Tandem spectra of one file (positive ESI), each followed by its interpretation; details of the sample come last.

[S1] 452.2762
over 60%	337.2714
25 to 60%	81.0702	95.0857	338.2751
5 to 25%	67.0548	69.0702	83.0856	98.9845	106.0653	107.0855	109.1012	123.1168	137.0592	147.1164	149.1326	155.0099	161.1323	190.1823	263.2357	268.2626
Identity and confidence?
Ion formula C21H43NO7P+; adduct and structure open. Class: Glycerophospholipids. Confidence 0.98. Retention time: 532 s.
Peak assignments: 268.2626 C17H34NO+ loss of C4H9O6P; 263.2357 C18H31O+ loss of C3H12NO6P; 161.1323 C12H17+; 155.0099 C3H8O5P+; 149.1326 C11H17+; 147.1164 C11H15+; 137.0592 C8H9O2+; 123.1168 C9H15+; 109.1012 C8H13+; 107.0855 C8H11+; 98.9845 H4O4P+; 95.0857 C7H11+; 83.0856 C6H11+; 81.0702 C6H9+; 69.0702 C5H9+; 67.0548 C5H7+

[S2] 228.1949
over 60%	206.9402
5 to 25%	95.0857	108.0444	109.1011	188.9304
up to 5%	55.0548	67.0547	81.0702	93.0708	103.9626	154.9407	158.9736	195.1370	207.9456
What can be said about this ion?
Ion C13H26NO2+, likely [M+NH4]+ of C13H22O2; structure open. Some main peaks are unassigned, so the spectrum may be mixed. Retention time: 538 s.

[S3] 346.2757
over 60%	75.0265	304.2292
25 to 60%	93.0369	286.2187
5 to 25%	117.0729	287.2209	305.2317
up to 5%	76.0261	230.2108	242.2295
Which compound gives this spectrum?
Precursor loses C3H6 to 304.2292. Formula candidates: C19H40NO2S+, score 0.21. Retention time: 540 s.

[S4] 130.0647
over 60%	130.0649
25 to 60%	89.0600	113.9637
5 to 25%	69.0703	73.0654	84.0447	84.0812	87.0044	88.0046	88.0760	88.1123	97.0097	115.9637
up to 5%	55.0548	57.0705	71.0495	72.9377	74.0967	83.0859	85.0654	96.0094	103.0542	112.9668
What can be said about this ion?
Ion formula probably C9H8N+. The call may need more than this one scan. Retention time: 535 s.

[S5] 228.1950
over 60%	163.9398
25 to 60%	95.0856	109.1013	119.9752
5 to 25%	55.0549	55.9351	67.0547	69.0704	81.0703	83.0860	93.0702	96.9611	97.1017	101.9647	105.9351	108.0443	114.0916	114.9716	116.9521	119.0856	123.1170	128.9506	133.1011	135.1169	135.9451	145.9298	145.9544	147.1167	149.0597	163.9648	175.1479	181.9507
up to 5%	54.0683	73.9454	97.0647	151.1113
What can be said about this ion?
Ion formula C13H26NO2+; adduct and structure open. Retention time: 535 s.

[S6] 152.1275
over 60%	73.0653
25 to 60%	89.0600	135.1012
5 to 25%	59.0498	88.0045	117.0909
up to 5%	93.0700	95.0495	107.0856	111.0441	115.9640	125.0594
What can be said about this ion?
Likely 2-(2-Ethoxyethoxy)ethanol, CCOCCOCCO (C6H14O3, [M+NH4]+). Class: Organooxygen compounds. Confidence 0.80. Retention time: 536 s.
Peak assignments: 135.1012 C6H15O3+ loss of NH3; 117.0909 C6H13O2+ loss of H2O + NH3; 89.0600 C4H9O2+ loss of C2H9NO; 73.0653 C4H9O+ (*CCOCC); 59.0498 C3H7O+ loss of C3H11NO2
Structure candidates for C6H14O3 [M+NH4]+, most likely first: 80% 2-(2-Ethoxyethoxy)ethanol, CCOCCOCCO; 20% something else

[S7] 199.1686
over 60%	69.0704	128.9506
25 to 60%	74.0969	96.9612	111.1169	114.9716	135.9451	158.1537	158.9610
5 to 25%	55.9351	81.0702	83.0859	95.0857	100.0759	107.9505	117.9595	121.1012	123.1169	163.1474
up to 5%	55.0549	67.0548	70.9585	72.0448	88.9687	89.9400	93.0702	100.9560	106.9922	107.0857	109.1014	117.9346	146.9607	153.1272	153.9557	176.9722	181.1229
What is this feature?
Ion C12H23O2+, likely [M+H]+ of C12H22O2; structure open. Some main peaks are unassigned, so the spectrum may be mixed. Retention time: 531 s.

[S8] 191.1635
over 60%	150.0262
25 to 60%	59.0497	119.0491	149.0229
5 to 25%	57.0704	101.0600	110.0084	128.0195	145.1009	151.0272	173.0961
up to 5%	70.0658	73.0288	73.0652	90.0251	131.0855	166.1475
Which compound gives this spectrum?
Ion formula probably C10H23O3+. Some main peaks are unassigned, so the spectrum may be mixed. Retention time: 535 s.

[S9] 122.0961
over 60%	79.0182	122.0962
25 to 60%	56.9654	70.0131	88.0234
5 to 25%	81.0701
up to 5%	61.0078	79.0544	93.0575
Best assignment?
Ion formula C8H12N+; adduct and structure open. This scan alone may not settle the call. Some main peaks are unassigned, so the spectrum may be mixed. Retention time: 530 s.

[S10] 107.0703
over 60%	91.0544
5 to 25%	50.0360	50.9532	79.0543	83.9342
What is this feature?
Ion formula C4H11O3+; adduct and structure open. This scan alone may not settle the call. Some main peaks are unassigned, so the spectrum may be mixed. Retention time: 540 s.

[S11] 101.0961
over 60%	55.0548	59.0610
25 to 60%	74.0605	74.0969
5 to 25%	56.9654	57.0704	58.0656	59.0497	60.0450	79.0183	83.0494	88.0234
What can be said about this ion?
Ion C6H13O+, likely [M+H]+ of C6H12O; structure open. Some main peaks are unassigned, so the spectrum may be mixed. Retention time: 531 s.

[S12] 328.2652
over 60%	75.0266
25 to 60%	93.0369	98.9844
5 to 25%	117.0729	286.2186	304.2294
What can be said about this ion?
Precursor loses C3H6 to 286.2186. Formula candidates: C19H38NOS+, score 0.42. Retention time: 533 s.

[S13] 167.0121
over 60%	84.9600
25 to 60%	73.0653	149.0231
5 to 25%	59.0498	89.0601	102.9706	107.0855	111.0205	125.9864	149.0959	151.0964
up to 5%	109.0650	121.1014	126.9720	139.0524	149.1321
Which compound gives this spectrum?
Fragments with one fitting formula: 59.0498 C3H7O+. Retention time: 536 s.

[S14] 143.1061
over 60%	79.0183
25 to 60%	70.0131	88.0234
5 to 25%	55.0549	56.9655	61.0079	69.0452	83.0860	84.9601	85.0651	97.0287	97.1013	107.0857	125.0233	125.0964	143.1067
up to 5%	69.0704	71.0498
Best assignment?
Ion C8H15O2+, likely [M+H]+ of C8H14O2; structure open. Some main peaks are unassigned, so the spectrum may be mixed. Retention time: 534 s.

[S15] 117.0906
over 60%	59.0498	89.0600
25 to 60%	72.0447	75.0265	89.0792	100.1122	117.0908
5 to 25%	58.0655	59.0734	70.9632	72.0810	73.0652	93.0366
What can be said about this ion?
Ion formula probably C6H13O2+. Confidence 0.76. Retention time: 531 s.
Peak assignments: 117.0908 precursor; 89.0600 C4H9O2+ loss of C2H4; 73.0652 C4H9O+ loss of C2H4O; 59.0498 C3H7O+ loss of C3H6O

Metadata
Listed for the study as a whole: Bacteria, Fungi
Instrument: Q Exactive Plus
Preparation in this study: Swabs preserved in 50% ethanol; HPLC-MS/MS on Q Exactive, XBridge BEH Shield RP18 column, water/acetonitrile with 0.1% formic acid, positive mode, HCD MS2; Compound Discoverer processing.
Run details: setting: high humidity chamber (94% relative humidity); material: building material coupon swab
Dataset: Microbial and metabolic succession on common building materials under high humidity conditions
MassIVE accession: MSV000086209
